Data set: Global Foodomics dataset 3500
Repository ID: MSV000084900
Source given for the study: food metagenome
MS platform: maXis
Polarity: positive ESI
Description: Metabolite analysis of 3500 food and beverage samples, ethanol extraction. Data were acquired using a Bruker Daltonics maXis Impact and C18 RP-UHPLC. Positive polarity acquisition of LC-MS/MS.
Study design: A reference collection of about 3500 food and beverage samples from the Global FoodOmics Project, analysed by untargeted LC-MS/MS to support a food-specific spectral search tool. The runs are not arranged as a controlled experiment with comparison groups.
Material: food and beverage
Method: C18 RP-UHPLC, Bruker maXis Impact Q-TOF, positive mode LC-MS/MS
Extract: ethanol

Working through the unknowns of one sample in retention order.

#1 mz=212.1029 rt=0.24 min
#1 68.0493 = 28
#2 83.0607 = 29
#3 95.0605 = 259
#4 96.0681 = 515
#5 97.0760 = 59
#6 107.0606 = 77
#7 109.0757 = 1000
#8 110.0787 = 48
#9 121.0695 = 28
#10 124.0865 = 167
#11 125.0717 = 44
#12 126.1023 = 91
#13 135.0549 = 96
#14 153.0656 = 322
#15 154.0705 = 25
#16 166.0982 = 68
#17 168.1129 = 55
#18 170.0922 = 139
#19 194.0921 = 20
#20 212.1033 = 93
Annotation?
Mass differences fit C2H2O to 170.0922. Fragments: 170.0922 C7H12N3O2+, 153.0656 C7H9N2O2+, 135.0549 C7H7N2O+, 124.0865 C6H10N3+, 109.0757 C6H9N2+, 95.0605 C5H7N2+. [M+H]+ of C9H13N3O3, probably N-Acetyl-3-methylhistidine, CC(=O)NC(Cc1cncn1C)C(=O)O. Class: Carboxylic acids and derivatives.
Chance of each structure for C9H13N3O3 [M+H]+: N-Acetyl-3-methylhistidine, CC(=O)NC(Cc1cncn1C)C(=O)O: 0.78; N-Acetyl-1-methyl-histidine, CC(=O)NC(Cc1cn(C)cn1)C(=O)O: 0.03; none of these: 0.19

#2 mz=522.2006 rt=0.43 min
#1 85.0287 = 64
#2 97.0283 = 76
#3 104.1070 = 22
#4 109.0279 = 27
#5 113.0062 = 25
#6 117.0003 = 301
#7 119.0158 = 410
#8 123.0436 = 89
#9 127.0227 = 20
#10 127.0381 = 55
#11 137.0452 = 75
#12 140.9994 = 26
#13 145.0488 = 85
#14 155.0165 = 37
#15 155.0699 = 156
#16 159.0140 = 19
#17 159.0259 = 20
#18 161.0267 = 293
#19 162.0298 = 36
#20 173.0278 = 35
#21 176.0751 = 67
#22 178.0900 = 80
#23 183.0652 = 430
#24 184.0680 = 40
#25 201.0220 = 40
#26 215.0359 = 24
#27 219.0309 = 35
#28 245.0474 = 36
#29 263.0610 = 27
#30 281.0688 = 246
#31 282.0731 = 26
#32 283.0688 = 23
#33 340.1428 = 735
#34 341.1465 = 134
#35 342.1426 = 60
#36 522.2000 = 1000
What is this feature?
Fragments with one fitting formula: 155.0699 C8H11O3+, 97.0283 C5H5O2+, 85.0287 C4H5O2+. No confident formula. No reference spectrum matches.

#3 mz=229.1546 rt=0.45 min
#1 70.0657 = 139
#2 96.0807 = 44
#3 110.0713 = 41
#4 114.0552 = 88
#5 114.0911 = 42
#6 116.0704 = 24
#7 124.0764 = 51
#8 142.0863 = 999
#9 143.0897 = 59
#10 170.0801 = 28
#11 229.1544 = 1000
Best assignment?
Assigned ions: 142.0863 C7H12NO2+, 124.0764 C7H10NO+, 114.0911 C6H12NO+, 114.0552 C5H8NO2+, 96.0807 C6H10N+, 70.0657 C4H8N+. Tentatively Tmap, CC(C(=O)N1CCCC1C(=O)[O-])[N+](C)(C)C (C11H21N2O3, [M]+).
Chance of each structure: Tmap, CC(C(=O)N1CCCC1C(=O)[O-])[N+](C)(C)C as [M]+: 0.69; C[N+](C)(C)CCC(=O)N1CCCC1C(=O)O as [M]+ (in silico): 0.03; none of these: 0.28

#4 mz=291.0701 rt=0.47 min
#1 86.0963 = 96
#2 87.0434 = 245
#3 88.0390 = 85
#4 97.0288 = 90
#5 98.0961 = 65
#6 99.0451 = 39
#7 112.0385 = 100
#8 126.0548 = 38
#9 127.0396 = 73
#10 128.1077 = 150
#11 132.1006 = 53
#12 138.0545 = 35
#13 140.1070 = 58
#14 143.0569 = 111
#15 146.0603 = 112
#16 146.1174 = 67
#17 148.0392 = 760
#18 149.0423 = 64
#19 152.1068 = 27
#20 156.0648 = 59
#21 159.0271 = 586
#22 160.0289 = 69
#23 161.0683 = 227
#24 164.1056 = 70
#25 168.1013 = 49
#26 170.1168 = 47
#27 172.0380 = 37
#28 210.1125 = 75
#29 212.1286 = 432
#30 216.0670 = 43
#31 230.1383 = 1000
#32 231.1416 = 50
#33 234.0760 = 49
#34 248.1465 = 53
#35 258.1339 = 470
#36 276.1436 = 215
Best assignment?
Mass differences fit C5H8O4 to 159.0271. Composition C10H12N4NaO5+; not identified further. This scan alone may not settle the call. Much of the strong signal is not assigned to this ion.

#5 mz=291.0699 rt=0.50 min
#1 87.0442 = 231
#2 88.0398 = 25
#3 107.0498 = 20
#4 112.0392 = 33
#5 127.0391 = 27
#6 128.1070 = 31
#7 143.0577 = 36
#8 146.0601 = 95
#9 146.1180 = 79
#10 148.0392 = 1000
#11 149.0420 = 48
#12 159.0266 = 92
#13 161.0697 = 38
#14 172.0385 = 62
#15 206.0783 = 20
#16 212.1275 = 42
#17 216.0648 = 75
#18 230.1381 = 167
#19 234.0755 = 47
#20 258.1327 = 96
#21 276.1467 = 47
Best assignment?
Tentatively Inosine, O=c1nc[nH]c2c1ncn2C1OC(CO)C(O)C1O (C10H12N4O5, [M+Na]+). This scan alone may not settle the call.
Chance of each structure for C10H12N4O5 [M+Na]+: Inosine, O=c1nc[nH]c2c1ncn2C1OC(CO)C(O)C1O: 0.68; none of these: 0.32

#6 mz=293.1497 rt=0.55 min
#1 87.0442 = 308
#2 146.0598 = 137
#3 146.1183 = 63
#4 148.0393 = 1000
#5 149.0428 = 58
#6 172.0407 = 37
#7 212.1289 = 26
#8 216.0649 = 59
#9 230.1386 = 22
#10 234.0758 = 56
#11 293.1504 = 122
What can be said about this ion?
Peaks explained: 148.0393 C8H6NO2+, 87.0442 C4H7O2+. Ion C15H21N2O4+, likely [M]+ of C15H21N2O4; structure open.
Chance of each structure for C15H21N2O4 [M]+: C[N+](C)(C)CCOC(=O)CC1(O)C(=O)Nc2ccccc21 (in silico): 0.22; none of these: 0.78

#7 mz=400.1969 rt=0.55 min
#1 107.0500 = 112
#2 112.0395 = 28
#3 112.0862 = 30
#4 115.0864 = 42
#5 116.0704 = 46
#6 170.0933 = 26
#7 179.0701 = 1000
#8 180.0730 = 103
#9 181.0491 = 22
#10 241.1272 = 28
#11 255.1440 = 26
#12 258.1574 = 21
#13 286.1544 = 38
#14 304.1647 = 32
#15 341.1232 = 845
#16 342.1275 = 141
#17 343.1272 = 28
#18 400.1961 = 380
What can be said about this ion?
Mass differences fit C3H9N to 341.1232. Fragments: 341.1232 C16H21O8+, 179.0701 C10H11O3+. Ion C19H30NO8+, likely [M]+ of C19H30NO8; structure open.
Chance of each structure for C19H30NO8 [M]+: C[N+](C)(C)CCOC(=O)Cc1ccc(OC2OC(CO)C(O)C(O)C2O)cc1 (in silico): 0.21; none of these: 0.79

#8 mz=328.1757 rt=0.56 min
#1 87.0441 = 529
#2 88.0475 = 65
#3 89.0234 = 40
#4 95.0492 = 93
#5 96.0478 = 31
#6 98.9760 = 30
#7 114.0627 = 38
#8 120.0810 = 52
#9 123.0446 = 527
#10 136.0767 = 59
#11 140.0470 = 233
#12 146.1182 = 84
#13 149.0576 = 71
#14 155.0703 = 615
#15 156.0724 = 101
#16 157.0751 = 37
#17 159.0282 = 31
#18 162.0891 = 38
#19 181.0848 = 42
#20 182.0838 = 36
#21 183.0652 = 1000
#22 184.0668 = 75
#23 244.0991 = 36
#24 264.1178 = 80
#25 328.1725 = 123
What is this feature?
Assigned ions: 183.0652 C9H11O4+, 155.0703 C8H11O3+, 87.0441 C4H7O2+. Tentative composition C16H26NO6+.

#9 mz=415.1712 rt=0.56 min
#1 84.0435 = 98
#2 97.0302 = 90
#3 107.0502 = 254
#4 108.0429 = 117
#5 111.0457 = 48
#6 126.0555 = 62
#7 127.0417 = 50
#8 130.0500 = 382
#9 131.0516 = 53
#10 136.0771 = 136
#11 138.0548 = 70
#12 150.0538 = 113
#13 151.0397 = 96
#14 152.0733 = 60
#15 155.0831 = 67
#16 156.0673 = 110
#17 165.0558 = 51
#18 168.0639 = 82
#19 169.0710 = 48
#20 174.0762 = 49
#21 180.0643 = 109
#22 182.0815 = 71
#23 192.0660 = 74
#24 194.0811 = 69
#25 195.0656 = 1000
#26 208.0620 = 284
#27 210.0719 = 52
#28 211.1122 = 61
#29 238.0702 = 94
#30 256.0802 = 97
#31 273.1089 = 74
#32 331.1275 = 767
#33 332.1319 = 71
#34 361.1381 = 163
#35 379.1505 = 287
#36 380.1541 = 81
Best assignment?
Mass differences fit 2 H2O to 379.1505, 3 H2O to 361.1381. Fragments with one fitting formula: 138.0548 C7H8NO2+, 130.0500 C5H8NO3+, 126.0555 C6H8NO2+. No confident formula. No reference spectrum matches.

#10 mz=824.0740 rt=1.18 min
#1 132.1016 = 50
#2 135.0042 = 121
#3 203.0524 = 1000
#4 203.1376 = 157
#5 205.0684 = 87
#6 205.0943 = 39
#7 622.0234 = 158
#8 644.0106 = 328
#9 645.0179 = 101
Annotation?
Mass differences fit C6H12O6 to 644.0106. Fragments with one fitting formula: 132.1016 C6H14NO2+. No confident formula. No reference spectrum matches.

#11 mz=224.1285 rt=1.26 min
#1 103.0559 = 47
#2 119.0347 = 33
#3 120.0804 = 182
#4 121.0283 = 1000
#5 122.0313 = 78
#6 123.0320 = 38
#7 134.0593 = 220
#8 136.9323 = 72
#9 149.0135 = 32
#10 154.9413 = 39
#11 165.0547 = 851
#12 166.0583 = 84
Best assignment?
Mass differences fit C3H9N to 165.0547. Main product ions: 165.0547 C9H9O3+, 134.0593 C8H8NO+, 121.0283 C7H5O2+, 120.0804 C8H10N+. Ion C12H18NO3+, likely [M]+ of C12H18NO3; structure open. Class: Benzene and substituted derivatives.
Chance of each structure for C12H18NO3 [M]+: 4-Hydroxybenzoylcholine, C[N+](C)(C)CCOC(=O)c1ccc(O)cc1: 0.17; none of these: 0.83

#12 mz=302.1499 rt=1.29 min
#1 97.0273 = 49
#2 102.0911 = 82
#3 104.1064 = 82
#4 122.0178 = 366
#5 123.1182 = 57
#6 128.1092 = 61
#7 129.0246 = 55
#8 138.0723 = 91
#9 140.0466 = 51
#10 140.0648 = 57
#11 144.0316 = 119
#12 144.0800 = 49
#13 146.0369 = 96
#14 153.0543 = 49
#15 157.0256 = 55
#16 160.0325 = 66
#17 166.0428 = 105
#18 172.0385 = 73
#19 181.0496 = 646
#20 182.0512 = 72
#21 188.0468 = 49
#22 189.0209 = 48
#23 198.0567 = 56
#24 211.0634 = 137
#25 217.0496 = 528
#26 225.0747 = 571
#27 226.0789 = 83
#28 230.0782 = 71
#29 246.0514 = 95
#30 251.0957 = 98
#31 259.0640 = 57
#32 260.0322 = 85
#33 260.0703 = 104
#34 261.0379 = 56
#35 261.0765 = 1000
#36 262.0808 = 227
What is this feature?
Fragments with one fitting formula: 104.1064 C5H14NO+, 102.0911 C5H12NO+. No confident formula. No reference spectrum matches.

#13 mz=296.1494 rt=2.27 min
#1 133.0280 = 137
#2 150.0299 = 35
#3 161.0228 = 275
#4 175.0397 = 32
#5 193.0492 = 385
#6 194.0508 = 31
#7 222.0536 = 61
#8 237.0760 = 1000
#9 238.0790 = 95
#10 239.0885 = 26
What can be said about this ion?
Mass differences fit C3H9N to 237.0760. Fragment formulas: 237.0760 C12H13O5+, 193.0492 C10H9O4+, 161.0228 C9H5O3+, 133.0280 C8H5O2+. Tentatively COc1cc(C=CC(=O)OCC[N+](C)(C)C)cc(O)c1O (C15H22NO5, [M]+). Class: Cinnamic acids and derivatives.
Chance of each structure for C15H22NO5 [M]+: COc1cc(C=CC(=O)OCC[N+](C)(C)C)cc(O)c1O: 0.68; none of these: 0.32

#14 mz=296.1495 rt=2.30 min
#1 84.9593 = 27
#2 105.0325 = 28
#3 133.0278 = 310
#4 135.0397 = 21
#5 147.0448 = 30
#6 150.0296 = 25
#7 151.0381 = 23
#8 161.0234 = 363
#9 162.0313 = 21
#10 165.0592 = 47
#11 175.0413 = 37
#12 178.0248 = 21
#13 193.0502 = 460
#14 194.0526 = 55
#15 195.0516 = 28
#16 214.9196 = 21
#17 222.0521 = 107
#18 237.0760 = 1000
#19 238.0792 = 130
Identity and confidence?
Mass differences fit C3H9N to 237.0760. Peaks explained: 237.0760 C12H13O5+, 193.0502 C10H9O4+, 161.0234 C9H5O3+. Tentatively COc1cc(C=CC(=O)OCC[N+](C)(C)C)cc(O)c1O (C15H22NO5, [M]+). Class: Cinnamic acids and derivatives.
Chance of each structure for C15H22NO5 [M]+: COc1cc(C=CC(=O)OCC[N+](C)(C)C)cc(O)c1O: 0.68; none of these: 0.32

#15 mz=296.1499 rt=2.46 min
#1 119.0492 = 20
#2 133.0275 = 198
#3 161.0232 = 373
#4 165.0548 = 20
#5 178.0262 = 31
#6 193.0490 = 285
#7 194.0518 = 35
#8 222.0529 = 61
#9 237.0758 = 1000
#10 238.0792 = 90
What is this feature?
Mass differences fit C3H9N to 237.0758. Main product ions: 237.0758 C12H13O5+, 193.0490 C10H9O4+, 161.0232 C9H5O3+, 133.0275 C8H5O2+. Tentatively COc1cc(C=CC(=O)OCC[N+](C)(C)C)cc(O)c1O (C15H22NO5, [M]+). Class: Cinnamic acids and derivatives.
Chance of each structure for C15H22NO5 [M]+: COc1cc(C=CC(=O)OCC[N+](C)(C)C)cc(O)c1O: 0.68; none of these: 0.32

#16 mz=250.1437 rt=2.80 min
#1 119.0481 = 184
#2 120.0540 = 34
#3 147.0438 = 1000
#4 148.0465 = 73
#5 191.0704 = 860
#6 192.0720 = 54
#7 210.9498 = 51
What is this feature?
Mass differences fit C3H9N to 191.0704. Fragment formulas: 191.0704 C11H11O3+, 147.0438 C9H7O2+, 119.0481 C8H7O+. Tentatively 4-Coumaroylcholine, C[N+](C)(C)CCOC(=O)C=Cc1ccc(O)cc1 (C14H20NO3, [M]+). Class: Cinnamic acids and derivatives.
Chance of each structure for C14H20NO3 [M]+: 4-Coumaroylcholine, C[N+](C)(C)CCOC(=O)C=Cc1ccc(O)cc1: 0.61; none of these: 0.39
